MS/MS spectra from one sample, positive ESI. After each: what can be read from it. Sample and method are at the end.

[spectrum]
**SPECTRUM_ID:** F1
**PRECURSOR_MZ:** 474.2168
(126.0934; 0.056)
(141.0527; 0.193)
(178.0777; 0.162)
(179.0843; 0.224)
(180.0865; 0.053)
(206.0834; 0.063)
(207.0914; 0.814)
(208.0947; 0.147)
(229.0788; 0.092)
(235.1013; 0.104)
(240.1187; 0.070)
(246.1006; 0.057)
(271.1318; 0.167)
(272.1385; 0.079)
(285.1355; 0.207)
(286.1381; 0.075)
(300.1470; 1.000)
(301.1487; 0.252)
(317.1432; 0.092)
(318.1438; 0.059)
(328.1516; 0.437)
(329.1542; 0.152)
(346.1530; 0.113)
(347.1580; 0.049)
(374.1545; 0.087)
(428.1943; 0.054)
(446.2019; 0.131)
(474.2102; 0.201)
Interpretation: [M+Na]+ of C24H29N5O4, probably Valeryl-4-hydroxyvalsartan, CC(O)CCC(=O)N(Cc1ccc(-c2ccccc2-c2nn[nH]n2)cc1)C(C(=O)O)C(C)C. (p = 0.71). RT 4.4 min.
Fragment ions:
- 179.0843 C14H11+
- 207.0914 C14H11N2+
- 235.1013 C10H16N2NaO3+
- 317.1432 C15H22N2NaO4+
- 328.1516 C18H19N5Na+
Structure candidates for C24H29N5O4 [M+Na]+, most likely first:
- Valeryl-4-hydroxyvalsartan, CC(O)CCC(=O)N(Cc1ccc(-c2ccccc2-c2nn[nH]n2)cc1)C(C(=O)O)C(C)C 0.71
- something else 0.29

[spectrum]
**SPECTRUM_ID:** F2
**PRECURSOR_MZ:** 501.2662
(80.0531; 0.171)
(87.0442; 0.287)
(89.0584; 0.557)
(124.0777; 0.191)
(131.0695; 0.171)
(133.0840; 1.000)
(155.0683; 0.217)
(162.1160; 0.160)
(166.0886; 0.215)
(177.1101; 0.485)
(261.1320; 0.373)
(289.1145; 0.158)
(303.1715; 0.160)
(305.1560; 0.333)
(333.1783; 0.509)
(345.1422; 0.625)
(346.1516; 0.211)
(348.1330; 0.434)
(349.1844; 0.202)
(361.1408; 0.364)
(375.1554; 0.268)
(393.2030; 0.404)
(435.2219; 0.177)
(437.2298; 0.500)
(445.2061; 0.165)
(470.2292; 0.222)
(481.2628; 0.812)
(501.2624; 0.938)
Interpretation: Tentative composition C27H42NaO5S+. Another ion of the same compound would help confirm this. (p = 0.60). RT 4.1 min.
Fragment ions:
- 87.0442 C4H7O2+
- 131.0695 C6H11O3+
- 261.1320 C16H21OS+
- 349.1844 C20H29O3S+
- 375.1554 C19H28NaO4S+
- 435.2219 C24H35O5S+
- 501.2624 precursor

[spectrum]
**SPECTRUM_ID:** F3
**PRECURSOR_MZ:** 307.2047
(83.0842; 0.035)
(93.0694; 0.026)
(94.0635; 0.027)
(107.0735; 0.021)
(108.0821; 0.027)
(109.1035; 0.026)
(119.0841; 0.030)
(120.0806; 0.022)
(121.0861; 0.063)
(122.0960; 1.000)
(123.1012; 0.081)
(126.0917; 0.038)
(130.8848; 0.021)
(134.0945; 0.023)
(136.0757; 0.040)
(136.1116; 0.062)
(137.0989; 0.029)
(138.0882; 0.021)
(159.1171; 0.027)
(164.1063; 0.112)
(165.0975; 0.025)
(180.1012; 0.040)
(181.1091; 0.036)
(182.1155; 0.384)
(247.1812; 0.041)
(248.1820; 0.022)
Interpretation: Tentative composition C17H27N2O3+. (p = 0.51). RT 4.4 min.
Fragment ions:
- 121.0861 C5H13O3+
- 122.0960 C8H12N+
- 136.1116 C9H14N+
- 164.1063 C10H14NO+
- 182.1155 C10H16NO2+
- 247.1812 C15H23N2O+

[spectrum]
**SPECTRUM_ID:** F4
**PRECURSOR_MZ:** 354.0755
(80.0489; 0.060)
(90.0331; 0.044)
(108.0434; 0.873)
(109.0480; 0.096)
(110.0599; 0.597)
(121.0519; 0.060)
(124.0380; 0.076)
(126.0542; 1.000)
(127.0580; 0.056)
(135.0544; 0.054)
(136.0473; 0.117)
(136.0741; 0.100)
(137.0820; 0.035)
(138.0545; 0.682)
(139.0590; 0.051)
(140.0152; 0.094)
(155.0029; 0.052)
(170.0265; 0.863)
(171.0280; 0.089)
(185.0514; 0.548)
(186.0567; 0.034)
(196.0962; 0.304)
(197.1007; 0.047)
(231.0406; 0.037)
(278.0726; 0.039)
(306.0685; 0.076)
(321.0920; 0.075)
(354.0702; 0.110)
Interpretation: [M+H]+ of C15H13F2N3O3S, probably 4'-O-Demethyl pantoprazole sulfide, COc1c(CSc2nc3ccc(OC(F)F)cc3[nH]2)[nH]ccc1=O. (p = 0.83). RT 3.8 min.
Structure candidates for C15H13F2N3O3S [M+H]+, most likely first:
- 4'-O-Demethyl pantoprazole sulfide, COc1c(CSc2nc3ccc(OC(F)F)cc3[nH]2)[nH]ccc1=O 0.83
- something else 0.17

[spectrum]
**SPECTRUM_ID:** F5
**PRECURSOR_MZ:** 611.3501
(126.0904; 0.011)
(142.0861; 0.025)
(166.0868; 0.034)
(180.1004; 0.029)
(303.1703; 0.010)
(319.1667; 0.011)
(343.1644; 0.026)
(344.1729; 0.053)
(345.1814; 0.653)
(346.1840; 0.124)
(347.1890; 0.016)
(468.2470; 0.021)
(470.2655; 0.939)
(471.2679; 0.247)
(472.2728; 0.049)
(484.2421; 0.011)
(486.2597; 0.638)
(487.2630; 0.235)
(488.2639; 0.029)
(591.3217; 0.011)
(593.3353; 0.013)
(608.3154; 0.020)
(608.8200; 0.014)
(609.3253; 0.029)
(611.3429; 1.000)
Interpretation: Tentative composition C33H47N4O7+. (p = 0.64). RT 3.8 min.
Fragment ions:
- 344.1729 C22H22N3O+
- 611.3429 precursor

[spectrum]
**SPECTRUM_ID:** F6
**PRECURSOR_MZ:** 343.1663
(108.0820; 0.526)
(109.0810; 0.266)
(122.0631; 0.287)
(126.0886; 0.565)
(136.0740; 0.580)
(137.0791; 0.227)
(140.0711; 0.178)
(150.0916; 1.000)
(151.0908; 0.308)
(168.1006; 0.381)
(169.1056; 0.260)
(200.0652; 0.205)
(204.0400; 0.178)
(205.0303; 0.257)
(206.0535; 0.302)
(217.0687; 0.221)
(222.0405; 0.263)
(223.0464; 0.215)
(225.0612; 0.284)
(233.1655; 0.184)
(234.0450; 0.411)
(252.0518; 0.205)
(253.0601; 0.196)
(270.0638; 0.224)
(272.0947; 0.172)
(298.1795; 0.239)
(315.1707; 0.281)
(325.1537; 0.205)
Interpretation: C17H24N2NaO4+; most likely C17H24N2O4 as [M+Na]+. No structure assigned. Another ion of the same compound would help confirm this. (p = 0.72). RT 3.9 min.
Fragment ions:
- 108.0820 C7H10N+
- 126.0886 C5H13NNaO+
- 140.0711 C7H10NO2+
- 150.0916 C9H12NO+
- 168.1006 C9H14NO2+
- 200.0652 C10H11NNaO2+
- 225.0612 C11H10N2NaO2+
- 233.1655 C14H21N2O+
- 325.1537 C17H22N2NaO3+

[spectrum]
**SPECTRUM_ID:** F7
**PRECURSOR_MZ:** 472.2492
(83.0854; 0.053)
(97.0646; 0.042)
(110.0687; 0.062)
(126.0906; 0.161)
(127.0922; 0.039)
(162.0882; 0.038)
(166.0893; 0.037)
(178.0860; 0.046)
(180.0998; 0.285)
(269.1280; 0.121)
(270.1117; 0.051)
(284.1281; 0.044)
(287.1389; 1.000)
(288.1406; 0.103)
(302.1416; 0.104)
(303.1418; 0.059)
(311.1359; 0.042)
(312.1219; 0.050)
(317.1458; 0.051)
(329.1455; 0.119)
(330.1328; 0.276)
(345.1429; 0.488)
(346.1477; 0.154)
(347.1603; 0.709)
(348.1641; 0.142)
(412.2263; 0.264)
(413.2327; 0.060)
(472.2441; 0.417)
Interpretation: C25H34N3O6+; most likely C25H33N3O6 as [M+H]+. No structure assigned. Class: Tetrapyrroles and derivatives. (p = 0.89). RT 4.4 min.
Fragment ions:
- 83.0854 C6H11+
- 97.0646 C6H9O+
- 110.0687 C5H8N3+
- 126.0906 C7H12NO+
- 178.0860 C10H12NO2+
- 180.0998 C10H14NO2+
- 269.1280 C16H17N2O2+
- 270.1117 C16H16NO3+
- 284.1281 C17H18NO3+
- 287.1389 C16H19N2O3+
- 311.1359 C18H19N2O3+
- 312.1219 C18H18NO4+
- 317.1458 C17H21N2O4+
- 329.1455 C18H21N2O4+
- 330.1328 C18H20NO5+
- 472.2441 precursor

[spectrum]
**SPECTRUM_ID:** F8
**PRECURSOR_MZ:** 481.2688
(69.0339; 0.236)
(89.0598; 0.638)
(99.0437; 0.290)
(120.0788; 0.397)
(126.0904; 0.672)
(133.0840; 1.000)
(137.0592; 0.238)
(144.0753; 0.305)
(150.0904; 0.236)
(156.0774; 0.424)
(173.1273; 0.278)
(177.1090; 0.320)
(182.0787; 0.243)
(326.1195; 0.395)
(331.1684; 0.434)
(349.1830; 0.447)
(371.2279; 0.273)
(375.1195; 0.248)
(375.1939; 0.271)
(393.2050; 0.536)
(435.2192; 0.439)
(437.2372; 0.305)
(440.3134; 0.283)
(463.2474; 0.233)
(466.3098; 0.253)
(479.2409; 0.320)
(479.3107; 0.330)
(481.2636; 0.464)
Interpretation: [M+Na]+ of C20H42O11, probably decaethylene glycol, OCCOCCOCCOCCOCCOCCOCCOCCOCCOCCO. This scan alone may not settle the call. (p = 0.76). RT 3.8 min.
Fragment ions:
- 69.0339 C4H5O+
- 89.0598 C4H9O2+ from *CCOCCO
- 99.0437 C5H7O2+
- 133.0840 C6H13O3+ from *CCOCCOCCO
- 137.0592 C8H9O2+
- 177.1090 C8H17O4+ from *CCOCCOCCOCCO
- 331.1684 C14H28NaO7+
- 349.1830 C14H30NaO8+
- 371.2279 C16H35O9+ from *OCCOCCOCCOCCOCCOCCOCCOCCO
- 375.1939 C16H32NaO8+
- 435.2192 C18H36NaO10+
- 463.2474 C20H40NaO10+
- 481.2636 precursor
Structure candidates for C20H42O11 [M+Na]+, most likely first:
- decaethylene glycol, OCCOCCOCCOCCOCCOCCOCCOCCOCCOCCO 0.76
- something else 0.24

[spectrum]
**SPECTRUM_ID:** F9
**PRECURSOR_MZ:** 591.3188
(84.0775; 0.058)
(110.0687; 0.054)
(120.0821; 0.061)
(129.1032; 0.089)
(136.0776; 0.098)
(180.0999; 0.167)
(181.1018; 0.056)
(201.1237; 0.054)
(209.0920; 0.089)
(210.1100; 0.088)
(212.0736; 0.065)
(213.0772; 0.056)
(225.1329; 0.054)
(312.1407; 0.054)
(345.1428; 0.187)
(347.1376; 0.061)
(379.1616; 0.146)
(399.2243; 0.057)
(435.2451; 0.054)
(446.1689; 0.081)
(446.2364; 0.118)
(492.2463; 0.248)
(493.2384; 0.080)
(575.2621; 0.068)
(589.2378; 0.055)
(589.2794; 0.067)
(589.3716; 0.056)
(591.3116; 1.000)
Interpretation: Tentative composition C26H44N6NaO8+. Another ion of the same compound would help confirm this. (p = 0.66). RT 3.6 min.
Fragment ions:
- 129.1032 C6H13N2O+
- 379.1616 C17H23N4O6+
- 492.2463 C23H34N5O7+
- 591.3116 precursor

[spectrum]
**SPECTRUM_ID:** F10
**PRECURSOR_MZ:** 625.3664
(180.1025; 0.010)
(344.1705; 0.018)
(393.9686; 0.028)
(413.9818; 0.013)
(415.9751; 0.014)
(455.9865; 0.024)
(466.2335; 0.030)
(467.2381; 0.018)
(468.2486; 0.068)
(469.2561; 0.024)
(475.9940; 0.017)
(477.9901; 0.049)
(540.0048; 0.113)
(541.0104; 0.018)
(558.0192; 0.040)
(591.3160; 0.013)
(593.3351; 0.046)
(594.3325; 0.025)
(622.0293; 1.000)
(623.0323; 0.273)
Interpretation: The ion is C34H49N4O7+. This scan alone may not settle the call. Much of the strong signal is not assigned to this ion. RT 4.2 min.

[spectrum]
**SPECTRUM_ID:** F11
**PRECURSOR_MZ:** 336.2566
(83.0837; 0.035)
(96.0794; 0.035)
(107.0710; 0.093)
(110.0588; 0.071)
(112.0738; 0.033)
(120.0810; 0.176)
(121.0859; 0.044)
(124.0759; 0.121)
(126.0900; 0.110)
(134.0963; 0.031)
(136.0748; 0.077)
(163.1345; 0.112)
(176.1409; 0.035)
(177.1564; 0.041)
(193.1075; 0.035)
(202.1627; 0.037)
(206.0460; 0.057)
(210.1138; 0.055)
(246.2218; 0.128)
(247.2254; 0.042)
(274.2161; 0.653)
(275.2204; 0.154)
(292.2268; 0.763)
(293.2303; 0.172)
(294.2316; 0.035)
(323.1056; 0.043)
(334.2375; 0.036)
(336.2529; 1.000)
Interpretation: Tentative composition C20H34NO3+. This scan alone may not settle the call. (p = 0.83). RT 4.1 min.
Fragment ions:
- 83.0837 C6H11+
- 96.0794 C6H10N+
- 107.0710 C4H11O3+
- 110.0588 C6H8NO+
- 112.0738 C6H10NO+
- 120.0810 C8H10N+
- 124.0759 C7H10NO+
- 126.0900 C7H12NO+
- 134.0963 C9H12N+
- 136.0748 C8H10NO+
- 176.1409 C12H18N+
- 246.2218 C17H28N+
- 274.2161 C18H28NO+
- 292.2268 C18H30NO2+
- 336.2529 precursor

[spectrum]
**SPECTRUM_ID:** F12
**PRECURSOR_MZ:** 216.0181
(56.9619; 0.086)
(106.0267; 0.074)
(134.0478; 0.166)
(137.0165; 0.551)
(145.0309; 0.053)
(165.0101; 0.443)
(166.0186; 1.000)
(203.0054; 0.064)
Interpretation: Reads as calcium adduct ion (CaC9H8N2O2+). (p = 0.63). RT 3.9 min.

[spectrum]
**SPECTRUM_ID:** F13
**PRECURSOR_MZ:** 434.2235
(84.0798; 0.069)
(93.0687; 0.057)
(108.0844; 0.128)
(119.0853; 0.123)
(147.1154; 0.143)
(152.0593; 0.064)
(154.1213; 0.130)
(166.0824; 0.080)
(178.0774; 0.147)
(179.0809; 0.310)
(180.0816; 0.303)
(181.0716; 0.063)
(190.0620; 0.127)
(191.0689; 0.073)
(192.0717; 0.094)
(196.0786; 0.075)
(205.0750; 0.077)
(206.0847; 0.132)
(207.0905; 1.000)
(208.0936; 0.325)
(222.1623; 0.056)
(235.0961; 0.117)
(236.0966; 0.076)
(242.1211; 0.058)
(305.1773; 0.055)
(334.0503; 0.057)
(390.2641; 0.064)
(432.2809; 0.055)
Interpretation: Tentative composition C24H28N5O3+. Class: Carboxylic acids and derivatives. This scan alone may not settle the call. (p = 0.88). RT 4.4 min.
Fragment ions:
- 84.0798 C5H10N+
- 93.0687 C7H9+
- 119.0853 C9H11+
- 147.1154 C11H15+
- 154.1213 C9H16NO+
- 179.0809 C9H11N2O2+
- 180.0816 C13H10N+
- 181.0716 C7H9N4O2+
- 191.0689 C11H11O3+
- 205.0750 C14H9N2+
- 207.0905 C14H11N2+
- 235.0961 C14H11N4+
- 242.1211 C9H16N5O3+
- 305.1773 C19H21N4+
Structure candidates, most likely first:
- Valeryl-4-hydroxyvalsartan, CC(O)CCC(=O)N(Cc1ccc(-c2ccccc2-c2nn[nH]n2)cc1)C(C(=O)O)C(C)C as [M+H-H2O]+ 0.30
- C=CCCC(=O)N(Cc1ccc(-c2ccccc2-c2nn[nH]n2)cc1)C(C(=O)O)C(C)C as [M+H]+ 0.11
- something else 0.59

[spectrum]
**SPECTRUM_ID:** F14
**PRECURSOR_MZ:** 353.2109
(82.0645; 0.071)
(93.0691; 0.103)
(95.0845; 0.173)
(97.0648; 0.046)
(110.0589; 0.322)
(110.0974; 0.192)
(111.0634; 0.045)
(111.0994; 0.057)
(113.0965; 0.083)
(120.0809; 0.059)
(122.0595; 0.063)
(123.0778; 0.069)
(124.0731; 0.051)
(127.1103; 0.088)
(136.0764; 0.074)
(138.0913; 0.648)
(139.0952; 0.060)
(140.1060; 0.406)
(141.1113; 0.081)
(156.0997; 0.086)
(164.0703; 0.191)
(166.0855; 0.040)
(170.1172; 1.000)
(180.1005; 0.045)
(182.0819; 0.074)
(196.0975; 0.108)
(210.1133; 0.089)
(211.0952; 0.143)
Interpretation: Tentative composition C19H25N6O+. Another ion of the same compound would help confirm this. (p = 0.55). RT 3.7 min.
Fragment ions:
- 82.0645 C5H8N+
- 93.0691 C7H9+
- 95.0845 C7H11+
- 97.0648 C6H9O+
- 110.0589 C6H8NO+
- 110.0974 C7H12N+
- 113.0965 C7H13O+
- 120.0809 C8H10N+
- 122.0595 C7H8NO+
- 127.1103 C8H15O+
- 136.0764 C8H10NO+
- 138.0913 C8H12NO+
- 140.1060 C8H14NO+
- 211.0952 C12H11N4+

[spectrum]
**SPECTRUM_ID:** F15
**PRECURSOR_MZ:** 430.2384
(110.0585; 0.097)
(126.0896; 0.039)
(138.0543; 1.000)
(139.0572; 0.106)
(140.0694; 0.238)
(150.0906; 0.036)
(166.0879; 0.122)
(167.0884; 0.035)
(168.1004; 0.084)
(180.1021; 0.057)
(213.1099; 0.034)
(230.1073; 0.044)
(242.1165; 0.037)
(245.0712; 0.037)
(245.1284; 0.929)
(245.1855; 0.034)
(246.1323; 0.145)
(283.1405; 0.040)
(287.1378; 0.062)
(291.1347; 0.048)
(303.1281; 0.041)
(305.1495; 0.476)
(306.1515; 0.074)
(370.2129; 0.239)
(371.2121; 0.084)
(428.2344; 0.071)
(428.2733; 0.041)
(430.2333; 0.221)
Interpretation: C23H32N3O5+; most likely C23H31N3O5 as [M+H]+. No structure assigned. (p = 0.83). RT 3.8 min.
Fragment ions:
- 110.0585 C6H8NO+
- 138.0543 C7H8NO2+
- 140.0694 C7H10NO2+
- 168.1004 C9H14NO2+
- 180.1021 C10H14NO2+
- 245.1284 C14H17N2O2+
- 283.1405 C17H19N2O2+
- 287.1378 C16H19N2O3+
- 370.2129 C21H28N3O3+
- 430.2333 precursor

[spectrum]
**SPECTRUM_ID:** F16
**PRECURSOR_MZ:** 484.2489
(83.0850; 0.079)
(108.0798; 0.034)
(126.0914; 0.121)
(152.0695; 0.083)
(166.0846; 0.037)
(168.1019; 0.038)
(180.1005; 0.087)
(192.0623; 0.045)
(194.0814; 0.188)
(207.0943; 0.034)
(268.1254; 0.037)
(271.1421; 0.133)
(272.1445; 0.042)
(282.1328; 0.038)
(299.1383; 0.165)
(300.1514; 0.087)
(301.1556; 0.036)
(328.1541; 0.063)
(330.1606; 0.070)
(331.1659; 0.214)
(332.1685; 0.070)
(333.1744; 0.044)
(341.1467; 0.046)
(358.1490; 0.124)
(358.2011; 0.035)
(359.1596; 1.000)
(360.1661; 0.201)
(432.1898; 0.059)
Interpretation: Tentative composition C26H34N3O6+. (p = 0.66). RT 4.4 min.
Fragment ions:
- 83.0850 C6H11+
- 126.0914 C7H12NO+
- 152.0695 C8H10NO2+
- 180.1005 C10H14NO2+
- 194.0814 C10H12NO3+
- 271.1421 C16H19N2O2+
- 299.1383 C17H19N2O3+
- 300.1514 C13H22N3O5+
- 328.1541 C19H22NO4+
- 341.1467 C19H21N2O4+
- 432.1898 C25H26N3O4+

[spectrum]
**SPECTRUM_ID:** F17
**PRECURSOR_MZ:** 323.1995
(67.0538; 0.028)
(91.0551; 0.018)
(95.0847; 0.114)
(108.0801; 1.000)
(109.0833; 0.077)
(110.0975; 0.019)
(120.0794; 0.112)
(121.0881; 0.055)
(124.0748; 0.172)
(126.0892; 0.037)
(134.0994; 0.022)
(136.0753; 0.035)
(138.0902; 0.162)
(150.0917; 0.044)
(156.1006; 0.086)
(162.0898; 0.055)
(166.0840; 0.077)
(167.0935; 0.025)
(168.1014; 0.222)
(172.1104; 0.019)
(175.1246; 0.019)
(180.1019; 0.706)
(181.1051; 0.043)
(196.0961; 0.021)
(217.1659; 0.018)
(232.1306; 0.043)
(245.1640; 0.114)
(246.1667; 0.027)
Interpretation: Tentative composition C17H27N2O4+. (p = 0.64). RT 3.7 min.
Fragment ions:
- 95.0847 C7H11+
- 108.0801 C7H10N+
- 120.0794 C8H10N+
- 124.0748 C7H10NO+
- 138.0902 C8H12NO+
- 150.0917 C9H12NO+
- 156.1006 C8H14NO2+
- 162.0898 C10H12NO+
- 166.0840 C9H12NO2+
- 168.1014 C9H14NO2+
- 180.1019 C10H14NO2+
- 232.1306 C14H18NO2+
- 245.1640 C15H21N2O+

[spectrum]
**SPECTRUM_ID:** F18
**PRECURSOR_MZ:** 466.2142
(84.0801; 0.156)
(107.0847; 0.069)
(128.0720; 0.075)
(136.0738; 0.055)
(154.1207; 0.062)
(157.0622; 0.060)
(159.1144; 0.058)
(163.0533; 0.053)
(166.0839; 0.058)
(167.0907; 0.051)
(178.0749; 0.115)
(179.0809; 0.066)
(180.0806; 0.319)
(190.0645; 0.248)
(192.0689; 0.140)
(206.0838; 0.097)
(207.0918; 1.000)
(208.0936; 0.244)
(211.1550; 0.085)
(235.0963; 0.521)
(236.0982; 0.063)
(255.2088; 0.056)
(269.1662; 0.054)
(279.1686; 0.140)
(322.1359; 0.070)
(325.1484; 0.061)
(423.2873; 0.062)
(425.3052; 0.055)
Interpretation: C24H28N5O5+; most likely C24H27N5O5 as [M+H]+. No structure assigned. This scan alone may not settle the call. (p = 0.81). RT 4.4 min.
Fragment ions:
- 84.0801 C5H10N+
- 107.0847 C8H11+
- 136.0738 C8H10NO+
- 154.1207 C9H16NO+
- 159.1144 C12H15+
- 163.0533 C13H7+
- 179.0809 C9H11N2O2+
- 180.0806 C13H10N+
- 190.0645 C14H8N+
- 207.0918 C14H11N2+
- 211.1550 C10H19N4O+
- 269.1662 C17H21N2O+
- 279.1686 C15H23N2O3+
- 322.1359 C15H20N3O5+
- 325.1484 C14H21N4O5+
Structure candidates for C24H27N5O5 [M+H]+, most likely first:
- CC(C)C(C(=O)O)N(Cc1ccc(-c2ccccc2-c2nn[nH]n2)cc1)C(=O)CCCC(=O)O (in silico) 0.18
- something else 0.82

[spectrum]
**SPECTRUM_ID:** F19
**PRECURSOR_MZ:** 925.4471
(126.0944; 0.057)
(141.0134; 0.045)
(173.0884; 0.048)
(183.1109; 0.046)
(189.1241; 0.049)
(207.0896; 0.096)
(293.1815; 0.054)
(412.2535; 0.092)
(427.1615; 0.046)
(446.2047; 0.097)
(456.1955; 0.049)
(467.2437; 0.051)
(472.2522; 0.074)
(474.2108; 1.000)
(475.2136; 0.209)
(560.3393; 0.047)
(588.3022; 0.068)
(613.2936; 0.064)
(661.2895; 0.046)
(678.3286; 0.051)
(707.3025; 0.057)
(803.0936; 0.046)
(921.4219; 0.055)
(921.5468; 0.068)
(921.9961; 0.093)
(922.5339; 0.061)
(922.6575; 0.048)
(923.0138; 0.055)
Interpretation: Tentatively Valeryl-4-hydroxyvalsartan, CC(O)CCC(=O)N(Cc1ccc(-c2ccccc2-c2nn[nH]n2)cc1)C(C(=O)O)C(C)C (C24H29N5O4, [2M+Na]+). Another ion of the same compound would help confirm this. (p = 0.60). RT 4.5 min.

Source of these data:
Species: Homo sapiens
Acquired on: maXis
Preparation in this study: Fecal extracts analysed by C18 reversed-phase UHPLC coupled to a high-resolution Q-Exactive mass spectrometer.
Material: feces
Clinical group: ulcerative colitis
Title: IBD Severity Part 2 Human Samples
